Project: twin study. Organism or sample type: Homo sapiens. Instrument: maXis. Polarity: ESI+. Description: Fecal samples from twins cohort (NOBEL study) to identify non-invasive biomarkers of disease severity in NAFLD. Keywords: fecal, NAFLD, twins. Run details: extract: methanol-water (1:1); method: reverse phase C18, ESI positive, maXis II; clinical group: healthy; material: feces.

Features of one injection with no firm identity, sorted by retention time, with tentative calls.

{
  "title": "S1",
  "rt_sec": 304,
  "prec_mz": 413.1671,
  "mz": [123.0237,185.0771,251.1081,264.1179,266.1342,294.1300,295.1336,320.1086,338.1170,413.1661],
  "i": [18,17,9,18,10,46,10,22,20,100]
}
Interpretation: Ranked ion formulas (unconfirmed): C23H23F2N2O3+, score 0.08.

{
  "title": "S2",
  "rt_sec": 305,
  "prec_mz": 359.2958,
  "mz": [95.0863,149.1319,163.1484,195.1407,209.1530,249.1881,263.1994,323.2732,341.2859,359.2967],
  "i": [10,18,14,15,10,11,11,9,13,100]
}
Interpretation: Losses from the precursor: H2O to 341.2859, 2 H2O to 323.2732. Fragments with one fitting formula: 163.1484 C12H19+, 149.1319 C11H17+.

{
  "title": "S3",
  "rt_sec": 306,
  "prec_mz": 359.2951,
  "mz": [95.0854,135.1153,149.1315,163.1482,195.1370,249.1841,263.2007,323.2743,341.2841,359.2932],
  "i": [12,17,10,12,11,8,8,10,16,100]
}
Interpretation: Losses from the precursor: H2O to 341.2841, 2 H2O to 323.2743. Tentatively Lithocholic acid, CC(CCC(=O)O)C1CCC2C3CCC4CC(O)CCC4(C)C3CCC12C (C24H40O3, [M+H-H2O]+). Confidence 0.52.
Candidates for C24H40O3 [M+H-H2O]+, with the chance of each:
- Lithocholic acid, CC(CCC(=O)O)C1CCC2C3CCC4CC(O)CCC4(C)C3CCC12C: 0.52
- CC(CCC(=O)O)C1CCC2C3CCC4(O)CCCCC4(C)C3CCC12C: 0.04
- CC(CCC(=O)O)C1CCC2C3CCC4CCCC(O)C4(C)C3CCC12C: 0.04
- other: 0.40

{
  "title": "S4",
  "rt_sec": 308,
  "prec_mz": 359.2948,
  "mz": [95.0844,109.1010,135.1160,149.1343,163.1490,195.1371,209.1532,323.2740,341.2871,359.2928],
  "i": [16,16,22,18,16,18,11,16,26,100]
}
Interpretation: Losses from the precursor: 2 H2O to 323.2740. Composition C24H39O2+; not identified further. This scan alone may not settle the call.

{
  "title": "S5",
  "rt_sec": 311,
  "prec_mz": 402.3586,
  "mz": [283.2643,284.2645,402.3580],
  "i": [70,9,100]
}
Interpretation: Composition C23H48NO4+; not identified further. This scan alone may not settle the call.

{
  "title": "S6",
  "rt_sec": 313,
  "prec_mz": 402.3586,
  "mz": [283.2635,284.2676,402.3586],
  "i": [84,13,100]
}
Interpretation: Likely 2-hexadecanoyloxyethyl-bis(2-hydroxyethyl)-methylazanium, CCCCCCCCCCCCCCCC(=O)OCC[N+](C)(CCO)CCO or a close isomer (C23H48NO4, [M]+). Confidence 0.70.
Candidates, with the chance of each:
- 2-hexadecanoyloxyethyl-bis(2-hydroxyethyl)-methylazanium, CCCCCCCCCCCCCCCC(=O)OCC[N+](C)(CCO)CCO as [M]+: 0.70
- 2-[2-[2-(methylamino)ethoxy]ethoxy]ethyl hexadecanoate, CCCCCCCCCCCCCCCC(=O)OCCOCCOCCNC as [M+H]+: 0.05
- other: 0.25

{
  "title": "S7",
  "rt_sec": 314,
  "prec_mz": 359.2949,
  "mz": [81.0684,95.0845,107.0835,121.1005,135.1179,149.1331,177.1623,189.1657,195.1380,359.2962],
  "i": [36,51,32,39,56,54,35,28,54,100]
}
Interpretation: Fragments with one fitting formula: 121.1005 C9H13+, 95.0845 C7H11+.

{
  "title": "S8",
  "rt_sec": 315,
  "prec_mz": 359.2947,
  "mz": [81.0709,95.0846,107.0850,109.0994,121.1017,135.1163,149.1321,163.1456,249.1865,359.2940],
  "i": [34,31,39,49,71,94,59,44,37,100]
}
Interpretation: Composition C24H39O2+; not identified further. This scan alone may not settle the call.

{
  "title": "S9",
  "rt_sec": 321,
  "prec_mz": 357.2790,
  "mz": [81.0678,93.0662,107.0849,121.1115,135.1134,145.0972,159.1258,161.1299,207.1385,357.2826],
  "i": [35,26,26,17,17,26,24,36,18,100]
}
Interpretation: Fragments with one fitting formula: 107.0849 C8H11+.

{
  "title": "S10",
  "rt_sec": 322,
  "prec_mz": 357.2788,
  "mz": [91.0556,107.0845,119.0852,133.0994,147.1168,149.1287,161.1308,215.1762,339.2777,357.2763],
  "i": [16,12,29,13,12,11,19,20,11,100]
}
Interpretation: Composition C24H37O2+; not identified further. This scan alone may not settle the call.

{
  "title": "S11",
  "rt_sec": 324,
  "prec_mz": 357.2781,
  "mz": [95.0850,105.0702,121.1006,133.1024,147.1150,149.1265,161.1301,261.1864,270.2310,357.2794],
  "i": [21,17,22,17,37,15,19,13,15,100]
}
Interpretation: Fragments with one fitting formula: 121.1006 C9H13+, 105.0702 C8H9+, 95.0850 C7H11+.

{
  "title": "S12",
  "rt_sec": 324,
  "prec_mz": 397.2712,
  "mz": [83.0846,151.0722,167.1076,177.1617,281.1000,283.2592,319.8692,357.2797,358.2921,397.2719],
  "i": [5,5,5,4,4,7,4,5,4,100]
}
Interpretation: Ion formula probably C24H38NaO3+. Another ion of the same compound would help confirm this.

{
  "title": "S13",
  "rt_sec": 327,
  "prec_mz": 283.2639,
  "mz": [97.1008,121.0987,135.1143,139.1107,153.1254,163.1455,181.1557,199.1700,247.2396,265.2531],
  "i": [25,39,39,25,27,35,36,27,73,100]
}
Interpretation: Losses from the precursor: H2O to 265.2531. Composition C18H35O2+; not identified further. This scan alone may not settle the call.

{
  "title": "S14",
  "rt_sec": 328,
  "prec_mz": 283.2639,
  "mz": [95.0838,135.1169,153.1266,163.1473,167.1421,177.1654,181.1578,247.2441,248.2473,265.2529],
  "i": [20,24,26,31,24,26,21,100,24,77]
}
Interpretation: Losses from the precursor: H2O to 265.2529. Composition C18H35O2+; not identified further. Confidence 1.00.

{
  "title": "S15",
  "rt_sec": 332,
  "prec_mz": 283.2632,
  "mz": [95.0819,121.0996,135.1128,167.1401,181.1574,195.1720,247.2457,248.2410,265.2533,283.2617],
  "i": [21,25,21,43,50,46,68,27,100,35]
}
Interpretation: Composition C18H35O2+; not identified further. Some main peaks are unassigned, so the spectrum may be mixed.

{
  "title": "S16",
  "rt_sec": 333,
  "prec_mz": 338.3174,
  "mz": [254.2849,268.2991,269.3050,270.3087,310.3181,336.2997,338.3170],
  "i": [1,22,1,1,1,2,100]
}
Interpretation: Ranked ion formulas (unconfirmed): C20H40N3O+, score 0.21.

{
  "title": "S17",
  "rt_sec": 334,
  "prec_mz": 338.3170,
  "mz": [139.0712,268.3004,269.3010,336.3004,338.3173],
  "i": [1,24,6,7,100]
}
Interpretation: Ranked ion formulas (unconfirmed): C20H40N3O+, score 0.19.

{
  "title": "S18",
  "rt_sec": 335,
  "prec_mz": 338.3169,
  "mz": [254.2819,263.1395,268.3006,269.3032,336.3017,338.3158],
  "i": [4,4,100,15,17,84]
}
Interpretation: Ranked ion formulas (unconfirmed): C20H40N3O+, score 0.31.

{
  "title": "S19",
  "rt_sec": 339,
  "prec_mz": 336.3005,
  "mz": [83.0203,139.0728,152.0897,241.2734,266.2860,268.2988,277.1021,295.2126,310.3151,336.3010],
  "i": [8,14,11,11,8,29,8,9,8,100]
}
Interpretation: Unknown.

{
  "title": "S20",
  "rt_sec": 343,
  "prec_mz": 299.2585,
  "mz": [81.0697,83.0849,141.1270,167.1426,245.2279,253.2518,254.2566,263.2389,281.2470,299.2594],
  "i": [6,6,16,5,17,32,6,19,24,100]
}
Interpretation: Losses from the precursor: H2O to 281.2470, CH2O2 to 253.2518. Fragments with one fitting formula: 83.0849 C6H11+, 81.0697 C6H9+.

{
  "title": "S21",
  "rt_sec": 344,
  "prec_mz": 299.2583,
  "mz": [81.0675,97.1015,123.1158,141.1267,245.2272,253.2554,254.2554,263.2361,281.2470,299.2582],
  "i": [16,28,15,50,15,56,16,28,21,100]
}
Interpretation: Losses from the precursor: H2O to 281.2470, 2 H2O to 263.2361, 3 H2O to 245.2272. Ion C18H35O3+, likely [M+H]+ of C18H34O3; structure open. Confidence 0.85.
Candidates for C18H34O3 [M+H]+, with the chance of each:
- 10-Oxooctadecanoic acid, CCCCCCCCC(=O)CCCCCCCCC(=O)O: 0.26
- FA 18:1+1O, CCCCCCCCC1OC1CCCCCCCC(=O)O: 0.05
- other: 0.69

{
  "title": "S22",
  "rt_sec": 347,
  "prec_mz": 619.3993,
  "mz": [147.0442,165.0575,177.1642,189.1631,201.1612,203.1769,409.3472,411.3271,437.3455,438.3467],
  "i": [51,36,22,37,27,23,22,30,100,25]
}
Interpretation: Ion formula probably C39H55O6+. This scan alone may not settle the call.

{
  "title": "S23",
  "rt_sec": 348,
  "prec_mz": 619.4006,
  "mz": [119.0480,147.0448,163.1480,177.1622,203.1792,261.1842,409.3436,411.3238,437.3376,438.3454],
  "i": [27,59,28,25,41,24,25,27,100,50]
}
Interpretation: Ion formula probably C39H55O6+. Confidence 0.52.
Candidates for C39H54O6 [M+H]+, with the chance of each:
- 3-O-cis-Coumaroylmaslinic acid, CC1(C)CCC2(C(=O)O)CCC3(C)C(=CCC4C5(C)CC(O)C(OC(=O)C=Cc6ccc(O)cc6)C(C)(C)C5CCC43C)C2C1: 0.21
- CC1CCC2(C(=O)O)CCC3(C)C(=CCC4C5(C)CC(O)C(OC(=O)C=Cc6ccc(O)cc6)C(C)(C)C5CCC43C)C2C1C: 0.03
- coumaroylhederagenin, CC1(C)CCC2(C(=O)O)CCC3(C)C(=CCC4C5(C)CCC(OC(=O)C=Cc6ccc(O)cc6)C(C)(CO)C5CCC43C)C2C1: 0.03
- other: 0.73

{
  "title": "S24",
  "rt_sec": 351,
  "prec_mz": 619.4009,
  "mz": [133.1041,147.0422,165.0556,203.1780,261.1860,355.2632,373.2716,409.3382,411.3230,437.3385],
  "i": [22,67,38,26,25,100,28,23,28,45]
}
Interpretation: Ion formula probably C39H55O6+. This scan alone may not settle the call.

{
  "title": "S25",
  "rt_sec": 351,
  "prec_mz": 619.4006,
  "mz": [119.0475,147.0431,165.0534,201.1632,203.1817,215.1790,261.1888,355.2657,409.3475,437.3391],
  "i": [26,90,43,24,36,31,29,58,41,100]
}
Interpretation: Ion formula probably C39H55O6+. Confidence 0.56.
Candidates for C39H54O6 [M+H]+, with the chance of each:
- 3-O-cis-Coumaroylmaslinic acid, CC1(C)CCC2(C(=O)O)CCC3(C)C(=CCC4C5(C)CC(O)C(OC(=O)C=Cc6ccc(O)cc6)C(C)(C)C5CCC43C)C2C1: 0.21
- CC1CCC2(C(=O)O)CCC3(C)C(=CCC4C5(C)CC(O)C(OC(=O)C=Cc6ccc(O)cc6)C(C)(C)C5CCC43C)C2C1C: 0.06
- 3-O-E-p-coumaroyl alphitolic acid, C=C(C)C1CCC2(C(=O)O)CCC3(C)C(CCC4C5(C)CC(O)C(OC(=O)C=Cc6ccc(O)cc6)C(C)(C)C5CCC43C)C12: 0.05
- 2-O-E-p-coumaroyl alphitolic acid, C=C(C)C1CCC2(C(=O)O)CCC3(C)C(CCC4C5(C)CC(OC(=O)C=Cc6ccc(O)cc6)C(O)C(C)(C)C5CCC43C)C12: 0.05
- other: 0.63

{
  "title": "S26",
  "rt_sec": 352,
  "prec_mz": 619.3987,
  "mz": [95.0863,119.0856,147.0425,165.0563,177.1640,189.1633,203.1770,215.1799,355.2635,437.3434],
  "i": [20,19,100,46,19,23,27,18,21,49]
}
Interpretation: Tentatively 3-O-cis-Coumaroylmaslinic acid, CC1(C)CCC2(C(=O)O)CCC3(C)C(=CCC4C5(C)CC(O)C(OC(=O)C=Cc6ccc(O)cc6)C(C)(C)C5CCC43C)C2C1 or a related isomer (C39H54O6, [M+H]+). Confidence 0.51.
Candidates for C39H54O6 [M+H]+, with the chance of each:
- 3-O-cis-Coumaroylmaslinic acid, CC1(C)CCC2(C(=O)O)CCC3(C)C(=CCC4C5(C)CC(O)C(OC(=O)C=Cc6ccc(O)cc6)C(C)(C)C5CCC43C)C2C1: 0.16
- CC1CCC2(C(=O)O)CCC3(C)C(=CCC4C5(C)CC(O)C(OC(=O)C=Cc6ccc(O)cc6)C(C)(C)C5CCC43C)C2C1C: 0.09
- other: 0.75

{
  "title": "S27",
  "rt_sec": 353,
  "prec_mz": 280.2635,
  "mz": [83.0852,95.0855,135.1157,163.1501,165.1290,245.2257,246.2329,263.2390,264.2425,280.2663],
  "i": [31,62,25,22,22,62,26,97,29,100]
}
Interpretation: Losses from the precursor: H2O + NH3 to 245.2257. Fragments with one fitting formula: 135.1157 C10H15+, 95.0855 C7H11+, 83.0852 C6H11+.

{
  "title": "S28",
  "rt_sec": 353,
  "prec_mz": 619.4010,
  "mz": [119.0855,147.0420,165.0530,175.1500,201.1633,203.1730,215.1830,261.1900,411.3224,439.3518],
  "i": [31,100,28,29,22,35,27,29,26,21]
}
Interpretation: Ion formula probably C39H55O6+. Some main peaks are unassigned, so the spectrum may be mixed.

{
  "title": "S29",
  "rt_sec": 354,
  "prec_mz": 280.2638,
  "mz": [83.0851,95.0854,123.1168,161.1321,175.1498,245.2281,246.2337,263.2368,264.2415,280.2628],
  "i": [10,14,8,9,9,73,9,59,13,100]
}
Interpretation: Losses from the precursor: NH3 to 263.2368. Composition C18H34NO+; not identified further. This scan alone may not settle the call.

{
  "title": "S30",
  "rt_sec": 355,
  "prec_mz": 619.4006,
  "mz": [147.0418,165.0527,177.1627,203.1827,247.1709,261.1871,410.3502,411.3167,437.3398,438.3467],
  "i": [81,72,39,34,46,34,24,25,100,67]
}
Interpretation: Ion formula probably C39H55O6+. This scan alone may not settle the call.

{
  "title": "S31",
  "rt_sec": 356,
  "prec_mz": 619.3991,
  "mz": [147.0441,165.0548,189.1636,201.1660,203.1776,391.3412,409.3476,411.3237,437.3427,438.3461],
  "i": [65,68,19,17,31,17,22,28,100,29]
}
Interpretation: Ion formula probably C39H55O6+. Confidence 0.84.
Candidates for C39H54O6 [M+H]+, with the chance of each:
- 3-O-cis-Coumaroylmaslinic acid, CC1(C)CCC2(C(=O)O)CCC3(C)C(=CCC4C5(C)CC(O)C(OC(=O)C=Cc6ccc(O)cc6)C(C)(C)C5CCC43C)C2C1: 0.22
- 3-O-E-p-coumaroyl alphitolic acid, C=C(C)C1CCC2(C(=O)O)CCC3(C)C(CCC4C5(C)CC(O)C(OC(=O)C=Cc6ccc(O)cc6)C(C)(C)C5CCC43C)C12: 0.09
- C=C(C)C1CCC2(COC(=O)C=Cc3ccc(O)cc3)CCC3(C(=O)O)C(CCC4C5(C)CCC(O)C(C)(C)C5CCC43C)C12: 0.05
- other: 0.64

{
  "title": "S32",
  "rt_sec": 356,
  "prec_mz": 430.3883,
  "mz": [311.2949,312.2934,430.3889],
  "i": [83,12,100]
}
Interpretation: Composition C25H52NO4+; not identified further. This scan alone may not settle the call. Confidence 0.96.
Candidates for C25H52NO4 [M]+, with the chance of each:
- bis(2-hydroxyethyl)-methyl-(2-octadecanoyloxyethyl)azanium, CCCCCCCCCCCCCCCCCC(=O)OCC[N+](C)(CCO)CCO: 0.35
- other: 0.65

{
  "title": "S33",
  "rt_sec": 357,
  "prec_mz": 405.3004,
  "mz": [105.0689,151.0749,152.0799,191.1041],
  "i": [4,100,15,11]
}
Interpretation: Composition C25H41O4+; not identified further. This scan alone may not settle the call. Confidence 0.95.
Candidates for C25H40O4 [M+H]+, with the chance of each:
- 11'-Carboxy-gamma-chromanol, Cc1c(O)cc2c(c1C)OC(C)(CCCC(C)CCCC(C)CCC(=O)O)CC2: 0.13
- methyl 2,4-dimethoxy-6-pentadec-8-enylbenzoate, CCCCCCC=CCCCCCCCc1cc(OC)cc(OC)c1C(=O)OC: 0.05
- other: 0.82

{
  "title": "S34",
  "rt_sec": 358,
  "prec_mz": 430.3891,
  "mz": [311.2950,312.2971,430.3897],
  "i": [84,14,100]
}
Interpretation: Tentatively bis(2-hydroxyethyl)-methyl-(2-octadecanoyloxyethyl)azanium, CCCCCCCCCCCCCCCCCC(=O)OCC[N+](C)(CCO)CCO or a related isomer (C25H52NO4, [M]+). Confidence 0.62.
Candidates, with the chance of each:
- bis(2-hydroxyethyl)-methyl-(2-octadecanoyloxyethyl)azanium, CCCCCCCCCCCCCCCCCC(=O)OCC[N+](C)(CCO)CCO as [M]+: 0.62
- 2-(2-prop-2-enoxyethoxy)ethyl octadecanoate, C=CCOCCOCCOC(=O)CCCCCCCCCCCCCCCCC as [M+NH4]+: 0.04
- 2-[2-[2-(methylamino)ethoxy]ethoxy]ethyl octadecanoate, CCCCCCCCCCCCCCCCCC(=O)OCCOCCOCCNC as [M+H]+: 0.03
- other: 0.31
